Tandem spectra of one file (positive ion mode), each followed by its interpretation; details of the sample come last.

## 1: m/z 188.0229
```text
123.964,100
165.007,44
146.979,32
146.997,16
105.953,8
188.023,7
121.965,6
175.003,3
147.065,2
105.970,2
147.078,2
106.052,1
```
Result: Likely iron adduct ion: FeC5H12N2O2+. (p = 0.81). RT 7.1 min.

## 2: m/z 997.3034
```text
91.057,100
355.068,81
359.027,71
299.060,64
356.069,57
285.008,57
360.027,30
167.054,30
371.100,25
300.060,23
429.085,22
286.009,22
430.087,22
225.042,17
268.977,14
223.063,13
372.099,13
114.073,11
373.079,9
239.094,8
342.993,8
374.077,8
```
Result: Likely siloxane background ion. (p = 0.95). RT 7.1 min.

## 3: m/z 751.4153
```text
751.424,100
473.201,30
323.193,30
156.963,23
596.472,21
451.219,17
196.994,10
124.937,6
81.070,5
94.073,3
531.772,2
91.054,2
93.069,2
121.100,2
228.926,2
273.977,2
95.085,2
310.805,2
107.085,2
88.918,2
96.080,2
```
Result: Fragments with one fitting formula: 121.100 C9H13+, 107.085 C8H11+, 96.080 C6H10N+, 95.085 C7H11+, 93.069 C7H9+, 91.054 C7H7+, 81.070 C6H9+. Formula: undetermined. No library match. RT 7.1 min.

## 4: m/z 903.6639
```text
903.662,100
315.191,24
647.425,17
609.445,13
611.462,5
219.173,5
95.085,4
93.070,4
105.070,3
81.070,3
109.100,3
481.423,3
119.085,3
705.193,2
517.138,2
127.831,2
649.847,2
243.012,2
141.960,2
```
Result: Fragments with one fitting formula: 119.085 C9H11+, 109.100 C8H13+, 95.085 C7H11+, 93.070 C7H9+, 81.070 C6H9+. Formula: undetermined. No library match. RT 7.2 min.

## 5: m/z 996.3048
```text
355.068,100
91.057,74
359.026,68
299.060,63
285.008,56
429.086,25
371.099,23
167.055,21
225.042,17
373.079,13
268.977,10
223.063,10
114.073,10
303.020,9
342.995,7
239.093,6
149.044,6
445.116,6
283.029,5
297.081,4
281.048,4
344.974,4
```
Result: Likely siloxane background ion. (p = 0.95). RT 7.2 min.

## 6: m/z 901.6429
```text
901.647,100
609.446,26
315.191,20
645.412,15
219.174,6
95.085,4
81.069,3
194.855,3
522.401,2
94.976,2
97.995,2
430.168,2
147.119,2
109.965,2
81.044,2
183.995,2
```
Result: Fragments with one fitting formula: 95.085 C7H11+, 81.069 C6H9+. Formula: undetermined. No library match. RT 7.2 min.

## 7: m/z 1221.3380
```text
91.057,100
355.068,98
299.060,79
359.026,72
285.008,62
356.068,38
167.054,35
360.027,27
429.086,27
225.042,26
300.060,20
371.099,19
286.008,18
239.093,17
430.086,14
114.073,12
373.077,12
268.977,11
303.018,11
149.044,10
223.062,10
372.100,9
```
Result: Likely siloxane background ion. (p = 0.95). RT 7.3 min.

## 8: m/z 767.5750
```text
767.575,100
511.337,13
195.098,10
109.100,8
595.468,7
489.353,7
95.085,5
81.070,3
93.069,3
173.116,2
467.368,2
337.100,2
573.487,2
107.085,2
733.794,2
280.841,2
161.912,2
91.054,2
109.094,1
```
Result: Fragments with one fitting formula: 173.116 C9H17O3+, 109.100 C8H13+, 107.085 C8H11+, 95.085 C7H11+, 93.069 C7H9+, 91.054 C7H7+, 81.070 C6H9+. Formula: undetermined. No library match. RT 7.3 min.

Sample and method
Organism or sample type: Cucumis melo
Mass spectrometer: Q Exactive
Preparation in this study: Radicles extracted with methanol; C18 UHPLC (Kinetex 50x2 mm) with water/acetonitrile + 0.1% formic acid gradient; Q-Exactive positive-mode data-dependent MS/MS.
Treatment: TasA
Material: seed radicle
Project: Bacterized roots 3 (missing samples)
Accession: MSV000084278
